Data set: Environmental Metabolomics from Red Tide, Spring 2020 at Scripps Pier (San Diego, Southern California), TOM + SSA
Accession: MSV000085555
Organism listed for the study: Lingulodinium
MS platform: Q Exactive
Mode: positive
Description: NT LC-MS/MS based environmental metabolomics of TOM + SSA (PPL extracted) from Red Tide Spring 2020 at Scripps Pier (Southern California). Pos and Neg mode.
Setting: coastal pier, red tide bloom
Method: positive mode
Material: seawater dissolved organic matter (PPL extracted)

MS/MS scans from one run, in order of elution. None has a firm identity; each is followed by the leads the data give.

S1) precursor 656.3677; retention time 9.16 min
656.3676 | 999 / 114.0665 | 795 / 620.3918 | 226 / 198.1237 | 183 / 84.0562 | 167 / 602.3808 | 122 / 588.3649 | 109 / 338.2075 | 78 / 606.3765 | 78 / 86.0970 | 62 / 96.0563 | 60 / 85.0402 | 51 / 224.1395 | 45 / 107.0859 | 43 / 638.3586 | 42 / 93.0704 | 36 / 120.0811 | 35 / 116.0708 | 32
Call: Neutral losses: HCl to 620.3918. By mass alone: 114.0665 C4H8N3O+, 107.0859 C8H11+.

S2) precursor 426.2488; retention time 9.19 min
287.1277 | 999 / 345.1696 | 684 C20H25O5+ loss of C2H11NO2 / 259.1328 | 298 / 377.1963 | 295 C21H29O6+ loss of CH7NO / 245.1171 | 175 / 359.1852 | 174 C21H27O5+ loss of CH9NO2 / 285.1484 | 155 / 299.1640 | 154 C19H23O3+ / 317.1746 | 127 C19H25O4+ / 327.1590 | 124 C20H23O4+ loss of C2H13NO3 / 349.2011 | 118 C20H29O5+ loss of C2H7NO2 / 229.0860 | 101 C14H13O3+ / 143.0700 | 93 C7H11O3+ / 319.1541 | 92 / 267.1378 | 75 / 303.1589 | 71 / 115.0756 | 61 C6H11O2+ / 219.1012 | 59 C13H15O3+ / 231.1381 | 57 C15H19O2+ / 119.0858 | 57 C9H11+ / 91.0547 | 53 C7H7+ / 93.0704 | 53 C7H9+ / 241.1223 | 51 / 217.1220 | 51 C14H17O2+ / 81.0341 | 50 C5H5O+ / 131.0857 | 49 C10H11+ / 309.1487 | 49 C20H21O3+ / 257.1536 | 49 / 271.1692 | 49 / 107.0859 | 48 C8H11+ / 281.1535 | 47 C19H21O2+ / 105.0702 | 46 C8H9+ / 81.0704 | 44 C6H9+ / 133.1013 | 44 C10H13+ / 161.0960 | 42 C11H13O+ / 173.0962 | 42 C12H13O+
Call: C22H36NO7+; most likely C22H32O7 as [M+NH4]+. No structure assigned. Confidence 0.96.

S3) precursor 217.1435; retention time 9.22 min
125.0962 | 999 C8H13O+ loss of C3H8O3 / 97.1016 | 747 C7H13+ / 203.1277 | 513 C10H19O4+ loss of CH2 / 107.0859 | 340 C8H11+ / 135.0805 | 243 C9H11O+ loss of C2H10O3 / 153.0910 | 200 C9H13O2+ loss of C2H8O2 / 83.0861 | 190 C6H11+ / 79.0548 | 101 C6H7+ / 93.0704 | 95 C7H9+ / 157.1222 | 87 C9H17O2+ from *CCCCCCCC(=O)OC / 81.0705 | 72 C6H9+ / 185.1172 | 63 C10H17O3+ loss of CH4O / 149.1325 | 51 / 171.1016 | 42 C9H15O3+ loss of C2H6O
Call: [M+H]+ of C11H20O4, probably Dimethyl azelate, COC(=O)CCCCCCCC(=O)OC. Confidence 0.71.
Chance of each structure for C11H20O4 [M+H]+: 71% Dimethyl azelate, COC(=O)CCCCCCCC(=O)OC; 4% 10-Methoxy-10-oxodecanoic acid, COC(=O)CCCCCCCCC(=O)O; 25% other

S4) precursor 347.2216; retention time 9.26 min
91.0547 | 999 C7H7+ / 109.0651 | 670 C7H9O+ / 255.2511 | 521 / 95.0496 | 517 C6H7O+ / 81.0705 | 514 C6H9+ / 93.0704 | 497 C7H9+ / 165.1274 | 431 C11H17O+ / 133.1013 | 377 C10H13+ / 119.0858 | 366 C9H11+ / 347.2226 | 319 C21H31O4+ precursor / 131.0857 | 287 C10H11+ / 92.0580 | 285 / 105.0703 | 278 C8H9+ / 315.2436 | 270 / 145.1012 | 265 C11H13+ / 161.0960 | 248 C11H13O+ / 157.1012 | 246 C12H13+ / 79.0549 | 240 C6H7+ / 159.1168 | 238 C12H15+ / 95.0860 | 236 C7H11+ / 171.1167 | 233 C13H15+ / 137.0962 | 230 C9H13O+ / 254.2478 | 225 / 117.0702 | 223 C9H9+ / 97.0653 | 213 C6H9O+ / 143.0856 | 210 C11H11+ / 297.1852 | 189 C20H25O2+ loss of CH6O2 / 135.0806 | 189 C9H11O+ / 107.0859 | 189 C8H11+ / 129.0700 | 184 C10H9+ / 169.1010 | 179 C13H13+ / 121.0650 | 172 C8H9O+ / 121.1014 | 160 C9H13+ / 147.0804 | 158 C10H11O+ / 213.1276 | 157 C15H17O+ / 149.0962 | 156 C10H13O+
Call: C21H31O4+; most likely C21H30O4 as [M+H]+. No structure assigned. Confidence 0.85.

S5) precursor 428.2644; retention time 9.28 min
181.1223 | 999 C11H17O2+ / 163.1117 | 201 C11H15O+ / 125.0599 | 123 C7H9O2+ / 361.2009 | 113 C21H29O5+ loss of CH9NO2 / 329.1746 | 93 C20H25O4+ loss of C2H13NO3 / 143.0703 | 61 C7H11O3+ / 347.1846 | 52 C20H27O5+ loss of C2H11NO2 / 379.2125 | 47 C21H31O6+ loss of CH7NO / 311.1641 | 43 C20H23O3+ / 115.0756 | 41 C6H11O2+
Call: C22H38NO7+; most likely C22H34O7 as [M+NH4]+. No structure assigned. Confidence 0.88.

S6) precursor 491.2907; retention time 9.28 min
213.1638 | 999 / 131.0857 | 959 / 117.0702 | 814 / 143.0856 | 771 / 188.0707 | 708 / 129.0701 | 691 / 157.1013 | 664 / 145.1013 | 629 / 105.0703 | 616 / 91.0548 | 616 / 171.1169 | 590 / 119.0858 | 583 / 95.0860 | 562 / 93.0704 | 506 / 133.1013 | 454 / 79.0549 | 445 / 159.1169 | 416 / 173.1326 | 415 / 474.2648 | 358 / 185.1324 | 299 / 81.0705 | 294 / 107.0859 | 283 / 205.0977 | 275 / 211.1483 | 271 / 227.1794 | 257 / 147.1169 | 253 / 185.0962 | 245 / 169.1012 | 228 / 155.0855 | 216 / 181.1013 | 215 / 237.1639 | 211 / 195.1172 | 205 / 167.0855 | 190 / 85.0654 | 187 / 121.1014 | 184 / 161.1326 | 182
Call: Neutral losses: NH3 to 474.2648. Formula candidates: C30H39N2O4+ 0.83; C22H43N4O6S+ 0.08. Top candidate: [M+H]+ of C30H38N2O4. Assuming C30H39N2O4+: assigned ions: 474.2648 C30H36NO4+, 237.1639 C18H21+, 227.1794 C17H23+, 213.1638 C16H21+, 211.1483 C16H19+, 205.0977 C11H13N2O2+, 195.1172 C15H15+, 188.0707 C11H10NO2+, 185.1324 C14H17+, 185.0962 C13H13O+, 181.1013 C14H13+, 173.1326 C13H17+, 171.1169 C13H15+, 169.1012 C13H13+, 167.0855 C13H11+, 161.1326 C12H17+, 159.1169 C12H15+, 157.1013 C12H13+, 155.0855 C12H11+, 147.1169 C11H15+, 145.1013 C11H13+, 143.0856 C11H11+, 133.1013 C10H13+, 131.0857 C10H11+, 129.0701 C10H9+, 121.1014 C9H13+, 119.0858 C9H11+, 117.0702 C9H9+, 107.0859 C8H11+, 105.0703 C8H9+, 95.0860 C7H11+, 93.0704 C7H9+, 91.0548 C7H7+, 85.0654 C5H9O+, 81.0705 C6H9+, 79.0549 C6H7+. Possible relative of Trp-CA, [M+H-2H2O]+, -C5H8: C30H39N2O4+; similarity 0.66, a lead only.

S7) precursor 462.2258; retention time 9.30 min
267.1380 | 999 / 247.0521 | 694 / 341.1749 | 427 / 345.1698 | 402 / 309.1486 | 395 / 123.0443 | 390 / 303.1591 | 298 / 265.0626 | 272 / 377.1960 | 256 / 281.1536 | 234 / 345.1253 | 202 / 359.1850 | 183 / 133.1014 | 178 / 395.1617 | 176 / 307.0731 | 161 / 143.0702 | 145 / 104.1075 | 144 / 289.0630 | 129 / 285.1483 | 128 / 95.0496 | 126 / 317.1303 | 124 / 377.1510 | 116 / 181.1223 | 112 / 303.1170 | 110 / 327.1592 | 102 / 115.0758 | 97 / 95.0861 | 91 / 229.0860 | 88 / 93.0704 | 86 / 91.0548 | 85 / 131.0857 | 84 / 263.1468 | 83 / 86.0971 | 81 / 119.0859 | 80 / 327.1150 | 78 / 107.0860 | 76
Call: By mass alone: 143.0702 C7H11O3+, 133.1014 C10H13+, 131.0857 C10H11+, 123.0443 C7H7O2+, 119.0859 C9H11+, 115.0758 C6H11O2+, 107.0860 C8H11+, 104.1075 C5H14NO+, 95.0496 C6H7O+, 93.0704 C7H9+. Formula candidates: C21H37NO8P+ 0.21.

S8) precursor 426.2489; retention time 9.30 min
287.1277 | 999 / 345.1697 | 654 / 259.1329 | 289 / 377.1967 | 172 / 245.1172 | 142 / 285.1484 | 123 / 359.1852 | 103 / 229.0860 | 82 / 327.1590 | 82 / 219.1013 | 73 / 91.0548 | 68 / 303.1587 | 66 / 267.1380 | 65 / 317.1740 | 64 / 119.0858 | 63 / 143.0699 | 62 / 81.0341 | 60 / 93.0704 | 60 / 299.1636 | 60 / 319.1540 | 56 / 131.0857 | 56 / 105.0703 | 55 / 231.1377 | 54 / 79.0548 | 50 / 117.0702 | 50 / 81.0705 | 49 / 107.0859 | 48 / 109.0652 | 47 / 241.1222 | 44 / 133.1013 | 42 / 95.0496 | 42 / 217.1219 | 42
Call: C22H36NO7+; most likely C22H32O7 as [M+NH4]+. No structure assigned. Much of the strong signal is not assigned to this ion.

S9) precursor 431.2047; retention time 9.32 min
431.2043 | 999 C22H32NaO7+ precursor / 226.2165 | 306 / 387.2146 | 110 C21H32NaO5+ loss of CO2 / 399.1773 | 91 C21H28NaO6+ loss of CH4O / 81.0705 | 46 C6H9+ / 95.0861 | 46 C7H11+ / 107.0861 | 44 C8H11+ / 93.0704 | 43 C7H9+ / 359.1838 | 42 C19H28NaO5+ loss of C3H4O2 / 105.0704 | 40 C8H9+ / 145.1013 | 38 C11H13+ / 119.0858 | 38 C9H11+ / 131.0859 | 38 C10H11+ / 91.0548 | 37 C7H7+ / 79.0549 | 36 C6H7+ / 133.1011 | 34 C10H13+ / 109.0653 | 33 C7H9O+ / 157.1009 | 31 C12H13+ / 135.0808 | 31 C9H11O+ / 395.1547 | 30 / 95.0497 | 30 C6H7O+ / 213.1279 | 28 C15H17O+ / 123.0805 | 28 C8H11O+ / 109.1016 | 28 C8H13+ / 121.0653 | 28 C8H9O+ / 373.1629 | 27 C19H26NaO6+ loss of C3H6O / 121.1016 | 27 C9H13+ / 147.0803 | 27 C10H11O+ / 86.0972 | 25 / 149.0961 | 25 C10H13O+ / 206.1030 | 25 / 117.0702 | 25 C9H9+ / 161.0963 | 25 C11H13O+ / 159.0806 | 24 C11H11O+ / 171.1170 | 24 C13H15+ / 173.0961 | 24 C12H13O+
Call: Tentative composition C22H32NaO7+. Another ion of the same compound would help confirm this. Confidence 0.77.

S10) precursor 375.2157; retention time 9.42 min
375.2158 | 999 C22H31O5+ precursor / 311.1641 | 532 C20H23O3+ loss of C2H8O2 / 269.1535 | 367 C18H21O2+ / 157.1012 | 336 C12H13+ / 143.0686 | 254 / 131.0839 | 235 / 217.1222 | 224 C14H17O2+ / 119.0841 | 218 / 115.0739 | 216 / 145.1012 | 208 C11H13+ / 105.0686 | 193 / 81.0690 | 186 C6H9+ / 93.0688 | 186 / 117.0684 | 185 / 91.0531 | 181 / 143.0838 | 167 / 283.1688 | 165 C19H23O2+ loss of C3H8O3 / 79.0533 | 164 C6H7+ / 185.0961 | 164 C13H13O+ / 343.1911 | 156 C21H27O4+ loss of CH4O / 109.0634 | 150 / 265.1580 | 144 C19H21O+ / 169.1010 | 140 C13H13+ / 129.0683 | 134 / 95.0844 | 132 / 107.0842 | 130 / 171.1168 | 124 C13H15+ / 133.1013 | 121 C10H13+ / 183.1169 | 121 C14H15+ / 135.0805 | 113 C9H11O+ / 293.1536 | 111 C20H21O2+ loss of C2H10O3 / 155.0854 | 110 C12H11+ / 147.0805 | 108 C10H11O+ / 223.1479 | 107 C17H19+ / 121.0632 | 106 / 315.1953 | 104 C20H27O3+ loss of C2H4O2
Call: The ion is C22H31O5+. A better scan would help confirm this. Confidence 0.98.

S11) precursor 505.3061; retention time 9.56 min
202.0862 | 999 C12H12NO2+ / 213.1637 | 895 C16H21+ / 131.0856 | 863 C10H11+ / 117.0701 | 780 C9H9+ / 143.0855 | 689 C11H11+ / 91.0547 | 631 C7H7+ / 129.0700 | 628 C10H9+ / 105.0702 | 570 C8H9+ / 157.1012 | 566 C12H13+ / 145.1012 | 553 C11H13+ / 171.1168 | 546 C13H15+ / 119.0857 | 541 C9H11+ / 95.0860 | 488 C7H11+ / 93.0704 | 465 C7H9+ / 79.0548 | 435 C6H7+ / 133.1012 | 399 C10H13+ / 219.1129 | 397 C12H15N2O2+ / 159.1168 | 386 C12H15+ / 488.2804 | 383 C31H38NO4+ loss of NH3 / 173.1325 | 371 C13H17+ / 160.0756 | 280 C10H10NO+ / 185.1324 | 264 C14H17+ / 107.0859 | 252 C8H11+ / 147.1168 | 239 C11H15+ / 211.1481 | 233 C16H19+ / 81.0705 | 231 C6H9+ / 227.1792 | 218 C17H23+ / 169.1011 | 211 C13H13+ / 181.1012 | 193 C14H13+ / 155.0855 | 187 C12H11+ / 185.0963 | 179 C13H13O+ / 167.0855 | 176 C13H11+ / 195.1171 | 164 C15H15+ / 161.1325 | 160 C12H17+ / 141.0698 | 160 C11H9+ / 237.1637 | 147 C18H21+
Call: C31H41N2O4+; most likely C31H40N2O4 as [M+H]+. No structure assigned. Confidence 0.70.

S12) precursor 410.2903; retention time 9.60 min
195.1228 | 999 C8H19O5+ / 91.0548 | 590 C7H7+ / 89.0603 | 556 / 119.0858 | 532 C9H11+ / 131.0857 | 476 C10H11+ / 117.0702 | 436 C9H9+ / 169.1012 | 429 C13H13+ / 147.0806 | 410 C10H11O+ / 93.0704 | 391 C7H9+ / 145.1013 | 380 C11H13+ / 105.0703 | 351 C8H9+ / 81.0705 | 336 C6H9+ / 129.0700 | 325 C10H9+ / 79.0549 | 317 C6H7+ / 143.0859 | 316 C11H11+ / 133.0862 | 315 / 159.1168 | 285 C12H15+ / 157.1012 | 275 C12H13+ / 133.1015 | 265 C10H13+ / 183.1169 | 254 C14H15+ / 187.1118 | 252 C13H15O+ / 95.0860 | 251 C7H11+ / 107.0859 | 246 C8H11+ / 141.0699 | 243 C11H9+ / 149.0598 | 238 C9H9O2+ / 171.1167 | 213 C13H15+ / 121.1014 | 209 C9H13+ / 185.1326 | 205 C14H17+ / 209.1326 | 194 C16H17+ / 181.1011 | 192 C14H13+ / 135.0806 | 192 C9H11O+ / 155.0855 | 182 C12H11+ / 311.1643 | 177 / 147.1168 | 168 C11H15+ / 269.1534 | 161 / 95.0496 | 154 C6H7O+
Call: C23H40NO5+; most likely C23H36O5 as [M+NH4]+. No structure assigned. Confidence 0.89.

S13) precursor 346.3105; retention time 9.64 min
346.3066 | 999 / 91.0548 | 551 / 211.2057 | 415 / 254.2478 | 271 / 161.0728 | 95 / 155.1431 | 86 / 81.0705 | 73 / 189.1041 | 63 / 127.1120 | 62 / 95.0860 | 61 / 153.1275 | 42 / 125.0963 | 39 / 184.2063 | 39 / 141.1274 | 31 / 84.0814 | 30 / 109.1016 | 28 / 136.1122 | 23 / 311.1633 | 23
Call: By mass alone: 155.1431 C10H19O+, 153.1275 C10H17O+, 141.1274 C9H17O+, 127.1120 C8H15O+, 125.0963 C8H13O+, 109.1016 C8H13+, 95.0860 C7H11+.

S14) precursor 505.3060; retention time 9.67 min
202.0863 | 999 C12H12NO2+ / 488.2800 | 864 C31H38NO4+ loss of NH3 / 131.0857 | 778 C10H11+ / 213.1638 | 747 C16H21+ / 105.0703 | 634 C8H9+ / 117.0702 | 598 C9H9+ / 79.0549 | 580 C6H7+ / 91.0548 | 555 C7H7+ / 93.0704 | 532 C7H9+ / 145.1012 | 521 C11H13+ / 171.1169 | 520 C13H15+ / 119.0858 | 511 C9H11+ / 143.0856 | 500 C11H11+ / 157.1012 | 473 C12H13+ / 129.0700 | 455 C10H9+ / 133.1013 | 413 C10H13+ / 95.0860 | 394 C7H11+ / 219.1132 | 368 C12H15N2O2+ / 159.1169 | 358 C12H15+ / 173.1326 | 301 C13H17+ / 160.0757 | 292 C10H10NO+ / 81.0705 | 275 C6H9+ / 107.0859 | 252 C8H11+ / 185.1324 | 247 C14H17+ / 505.3053 | 240 C31H41N2O4+ precursor / 147.1169 | 212 C11H15+ / 227.1794 | 202 C17H23+ / 211.1483 | 193 C16H19+ / 130.0654 | 190 C9H8N+ / 169.1012 | 170 C13H13+ / 206.0965 | 161 C15H12N+ / 121.1014 | 147 C9H13+ / 180.0808 | 143 C13H10N+ / 195.1176 | 139 C15H15+ / 121.0650 | 139 C8H9O+ / 237.1639 | 136 C18H21+
Call: Tentative composition C31H41N2O4+. Confidence 0.84.

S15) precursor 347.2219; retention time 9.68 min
212.2090 | 999 / 91.0536 | 724 C7H7+ / 211.2057 | 667 C14H27O+ / 81.0693 | 635 C6H9+ / 109.0652 | 402 C7H9O+ / 93.0692 | 351 C7H9+ / 347.2240 | 344 C21H31O4+ precursor / 105.0691 | 336 C8H9+ / 95.0848 | 334 C7H11+ / 119.0858 | 324 C9H11+ / 131.0857 | 317 C10H11+ / 79.0537 | 292 C6H7+ / 145.1012 | 292 C11H13+ / 133.1013 | 268 C10H13+ / 147.0805 | 223 C10H11O+ / 107.0859 | 223 C8H11+ / 143.0847 | 223 C11H11+ / 149.0962 | 222 C10H13O+ / 117.0701 | 216 C9H9+ / 129.0699 | 208 C10H9+ / 161.0960 | 207 C11H13O+ / 171.1168 | 206 C13H15+ / 109.1015 | 204 C8H13+ / 297.1838 | 204 / 157.1013 | 197 C12H13+ / 92.0569 | 181 / 121.1014 | 181 C9H13+ / 135.0805 | 176 C9H11O+ / 315.1610 | 166 / 121.0651 | 165 C8H9O+ / 147.1169 | 165 C11H15+ / 95.0484 | 164 C6H7O+ / 213.1276 | 162 C15H17O+ / 189.1272 | 160 C13H17O+ / 173.0962 | 154 C12H13O+ / 185.1324 | 153 C14H17+
Call: C21H31O4+; most likely C21H30O4 as [M+H]+. No structure assigned. Confidence 0.84.
Chance of each structure for C21H30O4 [M+H]+: 13% Corticosterone, CC12CCC(=O)C=C1CCC1C2C(O)CC2(C)C(C(=O)CO)CCC12; 5% CCC=CCC(O)C=CC1C=CC(=O)C1CC=CCCCC(=O)OC; 82% other

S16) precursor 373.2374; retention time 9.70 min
81.0705 | 999 C6H9+ / 91.0548 | 858 C7H7+ / 93.0704 | 833 C7H9+ / 105.0703 | 826 C8H9+ / 79.0549 | 762 C6H7+ / 131.0857 | 733 C10H11+ / 119.0858 | 709 C9H11+ / 109.0652 | 701 C7H9O+ / 117.0702 | 679 C9H9+ / 145.1013 | 615 C11H13+ / 143.0856 | 581 C11H11+ / 129.0701 | 563 C10H9+ / 157.1012 | 562 C12H13+ / 373.2374 | 547 C23H33O4+ precursor / 133.1013 | 505 C10H13+ / 95.0861 | 499 C7H11+ / 107.0859 | 492 C8H11+ / 169.1012 | 489 C13H13+ / 107.0496 | 485 C7H7O+ / 95.0497 | 458 C6H7O+ / 135.0806 | 456 C9H11O+ / 147.0805 | 432 C10H11O+ / 181.1010 | 423 C14H13+ / 171.1168 | 420 C13H15+ / 97.0653 | 401 C6H9O+ / 121.1014 | 365 C9H13+ / 159.1169 | 350 C12H15+ / 121.0651 | 338 C8H9O+ / 199.1120 | 323 C14H15O+ / 147.1169 | 320 C11H15+ / 183.1168 | 319 C14H15+ / 137.0962 | 314 C9H13O+ / 133.0650 | 313 C9H9O+ / 155.0858 | 310 C12H11+ / 187.1119 | 305 C13H15O+ / 161.0962 | 300 C11H13O+
Call: [M+H]+ of C23H32O4; a weak lead is Prorenoate, CC12CCC(=O)C=C1C1CC1C1C2CCC2(C)C1CCC2(O)CCC(=O)O or something close to it. Confidence 0.50.
Chance of each structure for C23H32O4 [M+H]+: 16% Prorenoate, CC12CCC(=O)C=C1C1CC1C1C2CCC2(C)C1CCC2(O)CCC(=O)O; 6% CCC=CCC(O)C=CC=CCC=CC=CC(C=O)CC=CCCOC=O; 78% other
